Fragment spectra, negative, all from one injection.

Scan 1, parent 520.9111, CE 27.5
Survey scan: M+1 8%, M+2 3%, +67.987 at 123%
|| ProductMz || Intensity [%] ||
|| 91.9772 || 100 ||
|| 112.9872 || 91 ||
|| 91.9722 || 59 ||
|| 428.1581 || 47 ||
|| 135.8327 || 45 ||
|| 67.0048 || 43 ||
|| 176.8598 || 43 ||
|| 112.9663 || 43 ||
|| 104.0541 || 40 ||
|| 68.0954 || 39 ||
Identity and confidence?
Reads as inorganic or metal-containing ion. RT = 16.4 min

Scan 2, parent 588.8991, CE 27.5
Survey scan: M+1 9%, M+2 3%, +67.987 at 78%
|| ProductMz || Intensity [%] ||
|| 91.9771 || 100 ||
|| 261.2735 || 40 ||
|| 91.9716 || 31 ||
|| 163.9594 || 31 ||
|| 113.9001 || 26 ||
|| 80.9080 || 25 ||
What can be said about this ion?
Reads as inorganic or metal-containing ion. RT = 14.4 min

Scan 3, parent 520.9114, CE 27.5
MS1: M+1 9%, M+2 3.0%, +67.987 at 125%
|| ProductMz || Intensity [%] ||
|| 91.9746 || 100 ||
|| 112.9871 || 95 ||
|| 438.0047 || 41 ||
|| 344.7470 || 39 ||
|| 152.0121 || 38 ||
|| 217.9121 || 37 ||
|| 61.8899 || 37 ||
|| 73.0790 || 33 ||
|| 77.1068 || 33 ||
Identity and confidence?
Reads as inorganic or metal-containing ion. RT = 15.5 min

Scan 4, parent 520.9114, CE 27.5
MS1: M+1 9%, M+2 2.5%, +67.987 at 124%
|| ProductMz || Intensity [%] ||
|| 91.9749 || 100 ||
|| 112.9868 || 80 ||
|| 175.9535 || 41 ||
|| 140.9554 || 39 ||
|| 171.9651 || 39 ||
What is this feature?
Reads as inorganic or metal-containing ion. RT = 17.6 min

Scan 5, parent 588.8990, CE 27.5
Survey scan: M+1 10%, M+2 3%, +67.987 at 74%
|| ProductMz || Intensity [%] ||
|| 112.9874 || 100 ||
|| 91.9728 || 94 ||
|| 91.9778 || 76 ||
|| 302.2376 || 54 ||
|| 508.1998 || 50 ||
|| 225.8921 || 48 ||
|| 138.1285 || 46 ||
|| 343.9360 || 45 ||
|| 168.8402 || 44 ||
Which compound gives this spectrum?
Reads as inorganic or metal-containing ion. RT = 18.3 min

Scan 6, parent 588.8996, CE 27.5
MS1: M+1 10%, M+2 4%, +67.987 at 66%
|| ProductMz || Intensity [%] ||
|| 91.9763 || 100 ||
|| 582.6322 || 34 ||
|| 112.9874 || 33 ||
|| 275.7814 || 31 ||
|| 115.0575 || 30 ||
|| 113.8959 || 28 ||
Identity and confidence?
Reads as inorganic or metal-containing ion. RT = 15.8 min

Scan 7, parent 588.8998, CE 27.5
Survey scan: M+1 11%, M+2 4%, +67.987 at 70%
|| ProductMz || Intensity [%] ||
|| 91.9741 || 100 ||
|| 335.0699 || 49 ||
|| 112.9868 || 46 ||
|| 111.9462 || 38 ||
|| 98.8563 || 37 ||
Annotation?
Reads as inorganic or metal-containing ion. RT = 16.6 min

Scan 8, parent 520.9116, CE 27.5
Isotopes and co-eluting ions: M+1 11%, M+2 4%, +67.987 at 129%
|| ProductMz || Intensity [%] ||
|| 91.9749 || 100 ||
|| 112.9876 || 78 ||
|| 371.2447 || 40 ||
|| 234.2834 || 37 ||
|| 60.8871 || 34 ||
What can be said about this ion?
Reads as inorganic or metal-containing ion. RT = 16.8 min

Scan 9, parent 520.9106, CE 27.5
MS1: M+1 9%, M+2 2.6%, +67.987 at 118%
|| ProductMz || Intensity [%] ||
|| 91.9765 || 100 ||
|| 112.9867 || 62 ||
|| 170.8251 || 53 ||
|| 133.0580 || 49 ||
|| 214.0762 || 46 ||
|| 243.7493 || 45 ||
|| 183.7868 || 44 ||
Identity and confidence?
Reads as inorganic or metal-containing ion. RT = 14.7 min

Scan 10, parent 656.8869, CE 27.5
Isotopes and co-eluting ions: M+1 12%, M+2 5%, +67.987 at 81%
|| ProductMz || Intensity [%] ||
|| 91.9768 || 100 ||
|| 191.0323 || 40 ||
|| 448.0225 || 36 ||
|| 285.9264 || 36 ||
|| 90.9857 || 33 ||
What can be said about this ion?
Reads as inorganic or metal-containing ion. RT = 15.8 min

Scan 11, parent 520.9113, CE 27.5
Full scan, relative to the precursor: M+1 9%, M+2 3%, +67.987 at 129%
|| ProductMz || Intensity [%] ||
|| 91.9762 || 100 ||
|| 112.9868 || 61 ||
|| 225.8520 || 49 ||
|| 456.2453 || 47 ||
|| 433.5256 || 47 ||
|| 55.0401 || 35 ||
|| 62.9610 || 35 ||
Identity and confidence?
Reads as inorganic or metal-containing ion. RT = 18.3 min

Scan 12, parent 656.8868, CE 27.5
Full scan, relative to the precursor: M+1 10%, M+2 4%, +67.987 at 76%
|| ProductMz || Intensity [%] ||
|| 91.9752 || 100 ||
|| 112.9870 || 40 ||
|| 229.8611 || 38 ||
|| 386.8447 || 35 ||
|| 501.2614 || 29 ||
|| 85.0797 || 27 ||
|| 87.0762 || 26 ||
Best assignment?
Reads as inorganic or metal-containing ion. RT = 17.3 min

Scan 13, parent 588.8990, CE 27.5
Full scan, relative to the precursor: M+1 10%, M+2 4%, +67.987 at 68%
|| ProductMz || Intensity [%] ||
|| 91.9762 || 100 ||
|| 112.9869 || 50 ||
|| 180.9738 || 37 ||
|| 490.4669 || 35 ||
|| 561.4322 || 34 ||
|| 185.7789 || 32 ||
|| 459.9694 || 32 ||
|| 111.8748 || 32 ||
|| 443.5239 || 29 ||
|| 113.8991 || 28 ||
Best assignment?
Reads as inorganic or metal-containing ion. RT = 15.1 min

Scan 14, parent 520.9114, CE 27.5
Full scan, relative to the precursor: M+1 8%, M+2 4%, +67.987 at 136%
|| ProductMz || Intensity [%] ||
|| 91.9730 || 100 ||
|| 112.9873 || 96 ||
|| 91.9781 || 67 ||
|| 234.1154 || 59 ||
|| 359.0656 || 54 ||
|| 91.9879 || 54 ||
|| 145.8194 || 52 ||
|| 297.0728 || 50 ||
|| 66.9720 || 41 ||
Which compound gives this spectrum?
Reads as inorganic or metal-containing ion. RT = 19.0 min

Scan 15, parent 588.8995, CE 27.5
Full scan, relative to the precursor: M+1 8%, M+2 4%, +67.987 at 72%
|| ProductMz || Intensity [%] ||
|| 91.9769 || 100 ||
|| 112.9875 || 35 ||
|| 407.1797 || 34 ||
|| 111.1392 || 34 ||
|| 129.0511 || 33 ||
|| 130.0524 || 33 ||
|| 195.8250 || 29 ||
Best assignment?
Reads as inorganic or metal-containing ion. A better scan would help confirm this. RT = 17.3 min

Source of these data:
Acquired on: Thermo Q Exactive Orbitrap
Sample metadata: run type: blank
Study: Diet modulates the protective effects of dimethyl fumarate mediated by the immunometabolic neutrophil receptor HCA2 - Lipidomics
